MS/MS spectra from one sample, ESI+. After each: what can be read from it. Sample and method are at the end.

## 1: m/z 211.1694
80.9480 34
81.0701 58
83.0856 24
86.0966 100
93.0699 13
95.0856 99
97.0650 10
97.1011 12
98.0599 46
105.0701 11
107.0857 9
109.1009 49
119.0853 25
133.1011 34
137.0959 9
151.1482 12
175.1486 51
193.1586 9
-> Neutral losses: 2 H2O to 175.1486, C2H4O2 to 151.1482. By mass alone: 151.1482 C11H19+, 109.1009 C8H13+, 107.0857 C8H11+, 97.1011 C7H13+, 97.0650 C6H9O+, 95.0856 C7H11+, 93.0699 C7H9+, 83.0856 C6H11+, 81.0701 C6H9+. Formula: undetermined. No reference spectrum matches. tR 243 s.

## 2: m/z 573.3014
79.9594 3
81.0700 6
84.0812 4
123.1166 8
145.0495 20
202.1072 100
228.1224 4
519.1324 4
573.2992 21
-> By mass alone: 123.1166 C9H15+, 81.0700 C6H9+. Tentative formulas, best first: C27H45N2O11+ 0.13. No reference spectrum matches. tR 191 s.

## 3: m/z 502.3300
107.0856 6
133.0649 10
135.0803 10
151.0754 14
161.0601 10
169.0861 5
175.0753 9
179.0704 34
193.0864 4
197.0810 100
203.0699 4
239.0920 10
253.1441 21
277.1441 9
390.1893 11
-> By mass alone: 107.0856 C8H11+. Tentative formulas, best first: C26H49NO6P+ 0.35. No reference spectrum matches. tR 339 s.

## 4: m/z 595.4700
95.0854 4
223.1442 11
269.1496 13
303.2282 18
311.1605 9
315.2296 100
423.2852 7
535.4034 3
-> Ion C37H64NaO4+, likely [M+Na]+ of C37H64O4; structure open. Another ion of the same compound would help confirm this. (p = 0.73). tR 346 s.
Assigned peaks: 423.2852: C26H40NaO3+; 315.2296: C19H32NaO2+; 311.1605: C18H24NaO3+; 303.2282: C18H32NaO2+

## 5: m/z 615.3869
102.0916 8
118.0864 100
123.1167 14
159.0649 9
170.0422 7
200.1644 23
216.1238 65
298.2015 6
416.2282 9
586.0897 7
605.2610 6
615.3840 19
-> By mass alone: 123.1167 C9H15+, 118.0864 C5H12NO2+, 102.0916 C5H12NO+. Formula: undetermined. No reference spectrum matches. tR 142 s.

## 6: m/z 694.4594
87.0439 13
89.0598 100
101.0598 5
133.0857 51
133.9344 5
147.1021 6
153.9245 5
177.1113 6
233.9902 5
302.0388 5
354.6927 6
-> Ion C31H68NO15+, likely [M+NH4]+ of C31H64O15; structure open. (p = 0.84). tR 179 s.
Assigned peaks: 177.1113: C8H17O4+; 147.1021: C7H15O3+; 133.0857: C6H13O3+; 101.0598: C5H9O2+; 89.0598: C4H9O2+; 87.0439: C4H7O2+

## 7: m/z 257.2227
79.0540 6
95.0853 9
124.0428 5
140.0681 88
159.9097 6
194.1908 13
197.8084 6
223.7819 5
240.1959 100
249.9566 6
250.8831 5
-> Ion formula probably C14H29N2O2+. (p = 0.78). tR 212 s.
Assigned peaks: 240.1959: C14H26NO2+; 194.1908: C13H24N+; 95.0853: C7H11+; 79.0540: C6H7+

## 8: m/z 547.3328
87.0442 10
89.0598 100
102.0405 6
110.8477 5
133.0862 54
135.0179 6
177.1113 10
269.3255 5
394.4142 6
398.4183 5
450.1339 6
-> Likely dodecaethylene glycol, OCCOCCOCCOCCOCCOCCOCCOCCOCCOCCOCCOCCO (C24H50O13, [M+H]+). Class: Organooxygen compounds. (p = 0.82). tR 144 s.
Possible structures for C24H50O13 [M+H]+ (probability): 0.82 dodecaethylene glycol, OCCOCCOCCOCCOCCOCCOCCOCCOCCOCCOCCOCCO; 0.18 other
Assigned peaks: 177.1113: C8H17O4+ from *CCOCCOCCOCCO; 133.0862: C6H13O3+ from *CCOCCOCCO; 89.0598: C4H9O2+ from *CCOCCO; 87.0442: C4H7O2+

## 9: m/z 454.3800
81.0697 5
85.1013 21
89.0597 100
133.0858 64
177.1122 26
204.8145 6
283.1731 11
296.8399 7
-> By mass alone: 89.0597 C4H9O2+, 85.1013 C6H13+, 81.0697 C6H9+. Formula: undetermined. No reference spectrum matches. tR 322 s.

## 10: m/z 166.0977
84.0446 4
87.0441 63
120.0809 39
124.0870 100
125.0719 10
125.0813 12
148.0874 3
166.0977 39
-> Ion C8H12N3O+, likely [M+H]+ of C8H11N3O; structure open. tR 412 s.

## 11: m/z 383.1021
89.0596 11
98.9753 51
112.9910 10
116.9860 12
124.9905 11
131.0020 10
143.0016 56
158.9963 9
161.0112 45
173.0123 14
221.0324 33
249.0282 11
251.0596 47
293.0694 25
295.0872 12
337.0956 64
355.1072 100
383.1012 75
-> Likely calcium adduct ion: CaC16H23O8+. (p = 0.82). tR 158 s.

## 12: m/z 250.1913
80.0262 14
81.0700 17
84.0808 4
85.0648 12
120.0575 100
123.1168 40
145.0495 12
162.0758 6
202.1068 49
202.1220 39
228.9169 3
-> By mass alone: 123.1168 C9H15+, 81.0700 C6H9+. Formula: undetermined. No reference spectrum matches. tR 109 s.

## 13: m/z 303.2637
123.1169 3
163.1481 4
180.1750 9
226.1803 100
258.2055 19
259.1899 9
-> Ion formula probably C16H35N2O3+. (p = 0.60). tR 269 s.
Assigned peaks: 258.2055: C14H28NO3+; 226.1803: C13H24NO2+; 163.1481: C12H19+

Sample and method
Acquired on: Q-Exactive
Run type: blank
Dataset: Corn Time Laps II
